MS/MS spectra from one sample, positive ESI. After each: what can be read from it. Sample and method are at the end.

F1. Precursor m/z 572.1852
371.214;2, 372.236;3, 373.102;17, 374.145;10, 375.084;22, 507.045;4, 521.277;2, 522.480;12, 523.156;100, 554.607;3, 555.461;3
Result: Tentative formulas, best first: C28H34N3O6S2+ (64% of fragment height). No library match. Eluted at 33.8 min.

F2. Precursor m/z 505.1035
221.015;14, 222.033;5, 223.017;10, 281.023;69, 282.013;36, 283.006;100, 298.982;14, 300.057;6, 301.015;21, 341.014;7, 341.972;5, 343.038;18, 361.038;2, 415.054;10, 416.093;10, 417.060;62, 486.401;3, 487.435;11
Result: Reads as siloxane background ion. This scan alone may not settle the call. Eluted at 33.8 min.

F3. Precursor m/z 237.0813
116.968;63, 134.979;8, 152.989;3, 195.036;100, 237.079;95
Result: Reads as calcium adduct ion (CaC8H21O3S+). Eluted at 33.9 min.

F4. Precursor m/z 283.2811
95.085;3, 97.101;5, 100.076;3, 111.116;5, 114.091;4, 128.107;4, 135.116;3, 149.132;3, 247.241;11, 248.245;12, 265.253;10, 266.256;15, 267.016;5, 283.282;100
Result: Composition C18H36NO+; not identified further. Likely class: Fatty Acyls. The selected precursor is its M+1 isotope peak. Eluted at 33.9 min.

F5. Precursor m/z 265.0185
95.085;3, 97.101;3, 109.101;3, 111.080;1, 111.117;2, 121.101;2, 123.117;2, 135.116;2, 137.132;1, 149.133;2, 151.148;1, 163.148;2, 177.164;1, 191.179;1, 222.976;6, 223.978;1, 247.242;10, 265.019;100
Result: No formula scored well. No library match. Eluted at 34.2 min.

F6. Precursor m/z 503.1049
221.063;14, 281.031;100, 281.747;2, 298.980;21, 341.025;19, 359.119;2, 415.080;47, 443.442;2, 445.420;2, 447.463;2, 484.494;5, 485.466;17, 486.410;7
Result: Reads as siloxane background ion. This scan alone may not settle the call. Eluted at 34.9 min.

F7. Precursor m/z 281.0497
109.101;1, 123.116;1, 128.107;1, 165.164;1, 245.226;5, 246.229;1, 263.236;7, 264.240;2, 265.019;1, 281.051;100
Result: No formula scored well. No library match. Eluted at 35.2 min.

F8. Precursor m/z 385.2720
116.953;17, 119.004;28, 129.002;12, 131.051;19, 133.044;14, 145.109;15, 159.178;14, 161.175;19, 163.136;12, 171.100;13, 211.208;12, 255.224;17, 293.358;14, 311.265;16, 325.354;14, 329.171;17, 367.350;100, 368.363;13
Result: Composition C25H37O3+; not identified further. This scan alone may not settle the call. Much of the strong signal is not assigned to this ion. Eluted at 36.1 min.

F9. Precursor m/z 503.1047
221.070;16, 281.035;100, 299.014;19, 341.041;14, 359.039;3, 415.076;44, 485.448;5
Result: Reads as siloxane background ion. This scan alone may not settle the call. Eluted at 38.0 min.

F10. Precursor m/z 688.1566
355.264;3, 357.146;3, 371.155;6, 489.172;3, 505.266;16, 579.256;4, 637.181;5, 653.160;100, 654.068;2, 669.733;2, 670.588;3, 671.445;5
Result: Reads as siloxane background ion. This scan alone may not settle the call. Eluted at 40.8 min.

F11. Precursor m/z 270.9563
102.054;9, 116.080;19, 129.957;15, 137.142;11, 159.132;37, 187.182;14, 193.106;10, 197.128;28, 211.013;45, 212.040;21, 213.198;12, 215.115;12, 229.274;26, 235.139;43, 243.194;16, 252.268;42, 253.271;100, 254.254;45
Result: No formula scored well. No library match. Eluted at 42.7 min.

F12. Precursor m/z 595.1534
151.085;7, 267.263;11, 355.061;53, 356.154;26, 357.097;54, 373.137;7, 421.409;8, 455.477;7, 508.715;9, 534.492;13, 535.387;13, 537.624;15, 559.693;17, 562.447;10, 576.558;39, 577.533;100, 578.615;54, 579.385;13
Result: Ion formula probably C32H28NaO10+. Eluted at 42.8 min.

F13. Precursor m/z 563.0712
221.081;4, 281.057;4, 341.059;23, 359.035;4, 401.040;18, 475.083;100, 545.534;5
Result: Reads as siloxane background ion. This scan alone may not settle the call. Eluted at 43.5 min.

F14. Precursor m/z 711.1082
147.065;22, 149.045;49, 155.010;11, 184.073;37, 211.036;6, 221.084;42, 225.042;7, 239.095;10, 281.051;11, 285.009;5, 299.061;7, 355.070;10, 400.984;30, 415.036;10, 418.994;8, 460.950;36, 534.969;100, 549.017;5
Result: Reads as siloxane background ion. Eluted at 44.3 min.

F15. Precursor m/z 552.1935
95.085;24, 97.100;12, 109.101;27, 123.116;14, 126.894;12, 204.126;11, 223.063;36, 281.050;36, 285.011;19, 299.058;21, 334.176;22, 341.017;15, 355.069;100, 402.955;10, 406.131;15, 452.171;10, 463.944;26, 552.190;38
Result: Fragments with one fitting formula: 123.116 C9H15+, 109.101 C8H13+, 97.100 C7H13+, 95.085 C7H11+. No formula scored well. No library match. Eluted at 44.5 min.

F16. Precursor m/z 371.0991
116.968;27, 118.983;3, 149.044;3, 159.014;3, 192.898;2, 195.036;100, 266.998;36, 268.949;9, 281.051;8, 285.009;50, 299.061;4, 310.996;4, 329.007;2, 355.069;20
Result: Reads as siloxane background ion. Eluted at 44.7 min.

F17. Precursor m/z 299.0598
171.058;2, 186.068;2, 199.003;7, 239.162;11, 241.086;2, 243.212;3, 253.166;4, 257.151;6, 280.210;5, 281.234;17, 282.166;11, 283.030;100 "C12H12ClN2O2S+ loss of CH4", 283.859;3
Result: Ion formula probably C13H16ClN2O2S+. Eluted at 46.2 min.

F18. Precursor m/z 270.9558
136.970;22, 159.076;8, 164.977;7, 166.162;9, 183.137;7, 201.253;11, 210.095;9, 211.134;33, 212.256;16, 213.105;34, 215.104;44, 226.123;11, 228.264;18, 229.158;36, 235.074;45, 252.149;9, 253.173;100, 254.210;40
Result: No formula scored well. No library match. Eluted at 46.3 min.

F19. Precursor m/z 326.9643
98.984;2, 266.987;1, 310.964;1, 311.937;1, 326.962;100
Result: Reads as inorganic or metal-containing ion. Eluted at 46.4 min.

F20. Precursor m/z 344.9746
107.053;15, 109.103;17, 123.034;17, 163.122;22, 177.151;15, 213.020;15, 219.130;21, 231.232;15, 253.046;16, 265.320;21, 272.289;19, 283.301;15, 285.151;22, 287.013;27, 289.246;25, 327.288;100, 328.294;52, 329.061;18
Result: No formula scored well. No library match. Eluted at 46.5 min.

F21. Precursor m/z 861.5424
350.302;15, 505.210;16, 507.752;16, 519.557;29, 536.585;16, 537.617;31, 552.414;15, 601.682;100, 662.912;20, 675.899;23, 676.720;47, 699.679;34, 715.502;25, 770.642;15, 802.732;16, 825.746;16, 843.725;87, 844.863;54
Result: Ion formula probably C45H82O13P+. Another ion of the same compound would help confirm this. Much of the strong signal is not assigned to this ion. Eluted at 47.5 min.

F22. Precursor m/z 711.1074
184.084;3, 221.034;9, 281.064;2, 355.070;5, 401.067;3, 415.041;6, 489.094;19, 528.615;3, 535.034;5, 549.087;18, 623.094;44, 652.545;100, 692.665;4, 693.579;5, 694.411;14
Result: Reads as siloxane background ion. This scan alone may not settle the call. Eluted at 48.2 min.

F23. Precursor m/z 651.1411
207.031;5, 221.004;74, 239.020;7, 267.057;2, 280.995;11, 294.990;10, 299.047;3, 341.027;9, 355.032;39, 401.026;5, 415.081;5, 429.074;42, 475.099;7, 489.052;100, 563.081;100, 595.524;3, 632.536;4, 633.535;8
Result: Reads as siloxane background ion. This scan alone may not settle the call. Eluted at 49.1 min.

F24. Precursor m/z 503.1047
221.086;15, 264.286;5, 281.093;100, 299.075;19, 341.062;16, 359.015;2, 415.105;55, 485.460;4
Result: Reads as siloxane background ion. This scan alone may not settle the call. Eluted at 49.1 min.

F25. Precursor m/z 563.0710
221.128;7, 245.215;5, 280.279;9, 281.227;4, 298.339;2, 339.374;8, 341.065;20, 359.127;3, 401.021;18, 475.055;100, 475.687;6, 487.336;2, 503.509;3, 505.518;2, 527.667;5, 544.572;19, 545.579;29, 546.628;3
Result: Reads as siloxane background ion. This scan alone may not settle the call. Eluted at 49.2 min.

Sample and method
Source: Homo sapiens
Instrument: LTQ Orbitrap Velos
Time: 24 hours
Material: Calu-3 2B4 cells
Treatment: mock infection
Method: lipidomics, positive mode
Project: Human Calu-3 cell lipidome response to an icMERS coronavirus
